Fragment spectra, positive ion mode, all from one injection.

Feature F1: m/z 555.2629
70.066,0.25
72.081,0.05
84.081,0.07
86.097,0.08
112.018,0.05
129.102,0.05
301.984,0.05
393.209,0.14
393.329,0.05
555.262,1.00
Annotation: Small ions: 86.097 C5H12N+, 84.081 C5H10N+, 72.081 C4H10N+. Possible markers: 86.097 (leucine or isoleucine immonium), 84.081 (lysine or pipecolate immonium). Elutes at 3.8 min.

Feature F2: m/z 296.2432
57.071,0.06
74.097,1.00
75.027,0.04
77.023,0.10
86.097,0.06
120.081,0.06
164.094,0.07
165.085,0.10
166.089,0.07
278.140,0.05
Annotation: Small ions: 86.097 C5H12N+, 74.097 C4H12N+. Elutes at 3.9 min.

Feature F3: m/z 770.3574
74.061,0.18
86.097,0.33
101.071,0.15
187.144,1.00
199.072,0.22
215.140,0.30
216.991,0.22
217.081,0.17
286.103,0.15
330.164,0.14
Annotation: Small ions: 101.071 C4H9N2O+, 86.097 C5H12N+, 74.061 C3H8NO+. Possible markers: 86.097 (leucine or isoleucine immonium). Elutes at 3.8 min.

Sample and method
Organism or sample type: Mastigocladus laminosus SAG 4.840
Acquired on: Q Exactive HF
Material: culture supernatant
Extract: solid phase extraction
Setting: shaking flask culture
Title: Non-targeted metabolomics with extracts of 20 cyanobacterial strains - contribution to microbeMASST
